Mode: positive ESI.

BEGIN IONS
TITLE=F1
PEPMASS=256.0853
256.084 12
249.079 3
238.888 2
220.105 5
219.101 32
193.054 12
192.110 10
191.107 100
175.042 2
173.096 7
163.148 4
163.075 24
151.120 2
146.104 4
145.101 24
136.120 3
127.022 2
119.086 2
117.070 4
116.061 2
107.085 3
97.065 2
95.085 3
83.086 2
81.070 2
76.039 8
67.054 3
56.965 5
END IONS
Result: By mass alone: 76.039 C2H6NO2+. No confident formula. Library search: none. RT 12.4 min.

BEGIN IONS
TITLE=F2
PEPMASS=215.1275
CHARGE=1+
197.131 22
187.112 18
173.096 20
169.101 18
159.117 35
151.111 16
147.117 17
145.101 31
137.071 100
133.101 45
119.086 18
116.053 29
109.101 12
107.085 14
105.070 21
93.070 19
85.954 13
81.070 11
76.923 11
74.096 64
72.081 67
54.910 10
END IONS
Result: Tentative composition C11H19O4+. Another ion of the same compound would help confirm this. RT 12.4 min.

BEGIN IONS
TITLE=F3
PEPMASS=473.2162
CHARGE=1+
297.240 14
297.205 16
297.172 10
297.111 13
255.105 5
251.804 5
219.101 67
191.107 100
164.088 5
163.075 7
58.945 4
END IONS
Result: Tentative composition C26H33O8+. Estimated probability 0.58. RT 12.4 min.
Assigned peaks: m/z 219.101 C13H15O3+; m/z 191.107 C12H15O2+; m/z 163.075 C10H11O2+

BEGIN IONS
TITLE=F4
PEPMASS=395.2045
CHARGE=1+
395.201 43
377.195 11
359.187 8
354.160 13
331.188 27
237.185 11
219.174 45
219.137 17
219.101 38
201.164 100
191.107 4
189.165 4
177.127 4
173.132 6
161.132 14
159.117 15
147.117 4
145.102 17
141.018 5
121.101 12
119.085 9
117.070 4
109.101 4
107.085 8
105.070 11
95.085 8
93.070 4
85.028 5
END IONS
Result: Tentative composition C21H31O7+. Estimated probability 0.81. RT 12.4 min.
Assigned peaks: m/z 377.195 C21H29O6+ (H2O lost); m/z 237.185 C15H25O2+; m/z 219.174 C15H23O+; m/z 219.101 C13H15O3+; m/z 201.164 C15H21+; m/z 191.107 C12H15O2+; m/z 173.132 C13H17+; m/z 161.132 C12H17+; m/z 159.117 C12H15+; m/z 147.117 C11H15+; m/z 145.102 C11H13+; m/z 141.018 C6H5O4+; m/z 121.101 C9H13+; m/z 119.085 C9H11+; m/z 109.101 C8H13+; m/z 107.085 C8H11+; m/z 105.070 C8H9+; m/z 95.085 C7H11+; m/z 93.070 C7H9+; m/z 85.028 C4H5O2+

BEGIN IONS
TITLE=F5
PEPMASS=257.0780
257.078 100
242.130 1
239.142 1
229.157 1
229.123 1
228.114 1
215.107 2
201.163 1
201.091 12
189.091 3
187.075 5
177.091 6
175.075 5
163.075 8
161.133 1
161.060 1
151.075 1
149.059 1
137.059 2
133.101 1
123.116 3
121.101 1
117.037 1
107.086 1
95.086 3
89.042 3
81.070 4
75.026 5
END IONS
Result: Tentative composition C13H14NaO4+. Estimated probability 0.57. RT 12.4 min.
Assigned peaks: m/z 257.078 precursor; m/z 189.091 C12H13O2+ (CHNaO2 lost); m/z 187.075 C12H11O2+ (CH3NaO2 lost); m/z 177.091 C11H13O2+ (C2HNaO2 lost); m/z 175.075 C11H11O2+ (C2H3NaO2 lost); m/z 163.075 C10H11O2+ (C3H3NaO2 lost); m/z 161.060 C10H9O2+ (C3H5NaO2 lost); m/z 151.075 C9H11O2+; m/z 149.059 C9H9O2+; m/z 137.059 C8H9O2+; m/z 133.101 C10H13+; m/z 121.101 C9H13+; m/z 107.086 C8H11+; m/z 95.086 C7H11+; m/z 81.070 C6H9+

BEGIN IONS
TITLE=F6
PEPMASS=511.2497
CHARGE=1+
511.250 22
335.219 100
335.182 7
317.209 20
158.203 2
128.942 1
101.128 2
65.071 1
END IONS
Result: Losses from the precursor: C6H8O6 to 335.219. Tentative formulas, best first: C24H40NaO10+, score 0.27. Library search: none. RT 12.5 min.

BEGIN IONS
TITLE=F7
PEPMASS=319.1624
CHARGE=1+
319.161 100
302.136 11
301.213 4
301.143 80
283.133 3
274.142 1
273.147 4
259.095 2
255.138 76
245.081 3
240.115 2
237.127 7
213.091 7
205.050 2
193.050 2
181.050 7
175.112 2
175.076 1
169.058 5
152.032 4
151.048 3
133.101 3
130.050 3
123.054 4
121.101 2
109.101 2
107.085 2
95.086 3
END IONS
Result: The ion is C15H24N2NaO4+. Another ion of the same compound would help confirm this. RT 12.5 min.

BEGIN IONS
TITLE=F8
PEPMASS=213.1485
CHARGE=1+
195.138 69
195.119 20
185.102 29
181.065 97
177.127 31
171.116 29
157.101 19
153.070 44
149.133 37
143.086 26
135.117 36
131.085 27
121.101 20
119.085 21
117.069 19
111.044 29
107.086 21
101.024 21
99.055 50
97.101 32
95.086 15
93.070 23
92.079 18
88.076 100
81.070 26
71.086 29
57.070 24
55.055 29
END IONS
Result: The ion is C12H21O3+. Estimated probability 0.93. RT 12.6 min.
Assigned peaks: m/z 195.138 C12H19O2+ (H2O lost); m/z 177.127 C12H17O+ (2 H2O lost); m/z 149.133 C11H17+ (CH2O2 + H2O lost); m/z 143.086 C11H11+ (CH10O3 lost); m/z 135.117 C10H15+ (C2H6O3 lost); m/z 131.085 C10H11+ (C2H10O3 lost); m/z 121.101 C9H13+ (C3H8O3 lost); m/z 119.085 C9H11+ (C3H10O3 lost); m/z 117.069 C9H9+ (C3H12O3 lost); m/z 111.044 C6H7O2+; m/z 107.086 C8H11+; m/z 101.024 C4H5O3+; m/z 97.101 C7H13+; m/z 95.086 C7H11+; m/z 93.070 C7H9+; m/z 81.070 C6H9+; m/z 71.086 C5H11+; m/z 57.070 C4H9+; m/z 55.055 C4H7+

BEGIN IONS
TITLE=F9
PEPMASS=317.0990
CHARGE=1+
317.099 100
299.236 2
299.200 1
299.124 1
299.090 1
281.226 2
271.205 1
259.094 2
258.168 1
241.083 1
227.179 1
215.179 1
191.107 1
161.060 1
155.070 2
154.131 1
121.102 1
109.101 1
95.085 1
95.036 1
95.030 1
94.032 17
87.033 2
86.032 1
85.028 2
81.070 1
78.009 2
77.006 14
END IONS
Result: Tentative composition C15H18NaO6+. Another ion of the same compound would help confirm this. RT 12.6 min.

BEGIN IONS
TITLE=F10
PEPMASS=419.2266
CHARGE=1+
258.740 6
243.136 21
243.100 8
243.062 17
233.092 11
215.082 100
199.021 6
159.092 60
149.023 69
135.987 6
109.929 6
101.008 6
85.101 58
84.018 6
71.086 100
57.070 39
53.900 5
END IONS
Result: By mass alone: 159.092 C10H11N2+, 85.101 C6H13+, 71.086 C5H11+, 57.070 C4H9+. No confident formula. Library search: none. RT 12.6 min.

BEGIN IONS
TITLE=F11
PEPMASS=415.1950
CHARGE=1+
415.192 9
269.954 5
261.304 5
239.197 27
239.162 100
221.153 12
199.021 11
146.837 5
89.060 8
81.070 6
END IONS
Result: By mass alone: 89.060 C4H9O2+, 81.070 C6H9+. No confident formula. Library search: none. RT 12.7 min.

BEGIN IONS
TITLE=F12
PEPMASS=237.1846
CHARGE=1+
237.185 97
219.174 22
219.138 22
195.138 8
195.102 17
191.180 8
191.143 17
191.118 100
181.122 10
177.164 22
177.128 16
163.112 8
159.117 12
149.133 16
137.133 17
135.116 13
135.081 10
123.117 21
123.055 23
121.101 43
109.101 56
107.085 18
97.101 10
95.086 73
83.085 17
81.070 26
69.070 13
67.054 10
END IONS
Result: The ion is C15H25O2+. Estimated probability 1.00. RT 12.9 min.
Assigned peaks: m/z 237.185 precursor; m/z 219.174 C15H23O+ (H2O lost); m/z 195.138 C12H19O2+ (C3H6 lost); m/z 191.180 C14H23+ (CH2O2 lost); m/z 191.143 C13H19O+ (C2H6O lost); m/z 181.122 C11H17O2+ (C4H8 lost); m/z 177.164 C13H21+ (C2H4O2 lost); m/z 177.128 C12H17O+ (C3H8O lost); m/z 163.112 C11H15O+ (C4H10O lost); m/z 159.117 C12H15+ (C3H10O2 lost); m/z 149.133 C11H17+ (C4H8O2 lost); m/z 137.133 C10H17+; m/z 135.116 C10H15+; m/z 135.081 C9H11O+; m/z 123.117 C9H15+; m/z 121.101 C9H13+; m/z 109.101 C8H13+; m/z 107.085 C8H11+; m/z 97.101 C7H13+; m/z 95.086 C7H11+; m/z 83.085 C6H11+; m/z 81.070 C6H9+; m/z 69.070 C5H9+; m/z 67.054 C5H7+

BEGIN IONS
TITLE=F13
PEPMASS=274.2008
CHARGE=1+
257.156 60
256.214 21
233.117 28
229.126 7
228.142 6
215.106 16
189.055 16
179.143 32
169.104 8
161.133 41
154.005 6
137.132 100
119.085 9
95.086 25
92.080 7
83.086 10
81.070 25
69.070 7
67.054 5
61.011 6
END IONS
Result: Tentative composition C14H28NO4+. Estimated probability 0.85. RT 12.9 min.
Assigned peaks: m/z 179.143 C12H19O+ (C2H9NO3 lost); m/z 161.133 C12H17+; m/z 137.132 C10H17+; m/z 119.085 C9H11+; m/z 95.086 C7H11+; m/z 83.086 C6H11+; m/z 81.070 C6H9+; m/z 69.070 C5H9+; m/z 67.054 C5H7+

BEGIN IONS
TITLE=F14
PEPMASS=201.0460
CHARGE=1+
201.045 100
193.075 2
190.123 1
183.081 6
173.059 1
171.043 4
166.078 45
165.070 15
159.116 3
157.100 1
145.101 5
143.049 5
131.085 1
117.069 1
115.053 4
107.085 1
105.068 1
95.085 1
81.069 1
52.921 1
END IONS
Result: Tentative composition C13H10Cl+. The call may need more than this one scan. Estimated probability 0.79. RT 12.9 min.
Assigned peaks: m/z 201.045 precursor; m/z 166.078 C13H10+•; m/z 165.070 C13H9+ (HCl lost); m/z 115.053 C9H7+ (C4H3Cl lost)
Structure candidates for C13H11ClO [M+H-H2O]+, most likely first: 4-Chlorobenzhydrol, OC(c1ccccc1)c1ccc(Cl)cc1 (39%); not listed (61%)

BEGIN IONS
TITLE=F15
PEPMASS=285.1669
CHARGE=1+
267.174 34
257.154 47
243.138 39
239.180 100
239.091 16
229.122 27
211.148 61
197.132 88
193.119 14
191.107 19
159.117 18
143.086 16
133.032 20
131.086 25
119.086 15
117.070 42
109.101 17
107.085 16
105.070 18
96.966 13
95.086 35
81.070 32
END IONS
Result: By mass alone: 159.117 C12H15+, 143.086 C11H11+, 131.086 C10H11+, 119.086 C9H11+, 117.070 C9H9+, 109.101 C8H13+, 107.085 C8H11+, 105.070 C8H9+, 95.086 C7H11+, 81.070 C6H9+. No confident formula. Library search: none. RT 12.9 min.

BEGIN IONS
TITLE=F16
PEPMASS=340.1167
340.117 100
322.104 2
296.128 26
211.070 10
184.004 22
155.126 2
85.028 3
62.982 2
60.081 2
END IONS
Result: Losses from the precursor: CO2 to 296.128. By mass alone: 85.028 C4H5O2+, 60.081 C3H10N+. No confident formula. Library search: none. RT 12.9 min.

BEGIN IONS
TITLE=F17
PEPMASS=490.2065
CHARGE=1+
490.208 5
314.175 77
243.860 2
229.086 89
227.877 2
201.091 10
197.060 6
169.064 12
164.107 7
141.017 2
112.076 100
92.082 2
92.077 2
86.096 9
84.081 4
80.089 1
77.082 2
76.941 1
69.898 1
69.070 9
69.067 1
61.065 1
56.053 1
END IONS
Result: Ion C25H32NO9+, likely [M+H]+ of C25H31NO9; structure open. Class: Organooxygen compounds. Estimated probability 0.87. RT 12.9 min.
Assigned peaks: m/z 490.208 precursor; m/z 314.175 C19H24NO3+; m/z 229.086 C14H13O3+; m/z 201.091 C13H13O2+; m/z 197.060 C13H9O2+; m/z 169.064 C12H9O+; m/z 164.107 C10H14NO+; m/z 112.076 C6H10NO+; m/z 86.096 C5H12N+; m/z 84.081 C5H10N+; m/z 69.070 C5H9+
Structure candidates for C25H31NO9 [M+H]+, most likely first: COc1cc(C=CC=CC=CC(=O)N2CCCCC2)ccc1OC1OC(C(=O)O)C(O)C(O)C1O (in silico) (15%); not listed (85%)

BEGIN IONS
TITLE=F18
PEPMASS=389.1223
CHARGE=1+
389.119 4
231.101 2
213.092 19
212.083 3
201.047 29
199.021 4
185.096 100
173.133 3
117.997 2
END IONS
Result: Tentative composition C20H21O8+. Estimated probability 0.71. RT 13.0 min.
Assigned peaks: m/z 389.119 precursor; m/z 213.092 C14H13O2+; m/z 185.096 C13H13O+
Structure candidates, most likely first: Naproxen Glucuronide, COc1ccc2cc(C(C)C(=O)OC3OC(C(=O)O)C(O)C(O)C3O)ccc2c1 as [M+H-H2O]+ (26%); COc1ccc2cc(C(C)C(=O)OCC(O)C3OC(=O)C(O)=C3O)ccc2c1 as [M+H]+ (19%); not listed (55%)

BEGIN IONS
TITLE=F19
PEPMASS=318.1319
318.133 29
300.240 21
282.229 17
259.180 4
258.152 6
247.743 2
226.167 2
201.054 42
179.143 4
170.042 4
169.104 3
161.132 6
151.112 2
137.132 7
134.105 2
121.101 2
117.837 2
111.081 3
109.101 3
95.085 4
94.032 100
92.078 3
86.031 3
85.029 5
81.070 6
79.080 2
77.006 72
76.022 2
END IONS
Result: By mass alone: 161.132 C12H17+, 137.132 C10H17+, 85.029 C4H5O2+, 81.070 C6H9+. No confident formula. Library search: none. RT 13.0 min.

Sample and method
Organism or sample type: Homo sapiens
Method: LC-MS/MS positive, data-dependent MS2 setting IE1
Treatment: smokers
Material: urine
Data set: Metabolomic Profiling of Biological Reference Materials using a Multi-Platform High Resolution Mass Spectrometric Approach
Tags: Metabolomics, Biofluid
